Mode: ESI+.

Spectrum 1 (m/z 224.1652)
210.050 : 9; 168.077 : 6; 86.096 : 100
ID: Small ions: 86.096 C5H12N+. Commonly read as 86.096 (leucine or isoleucine immonium), though other structures fit. Tentative formulas, best first: C13H22NO2+ (score 0.20, explains 45%). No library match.
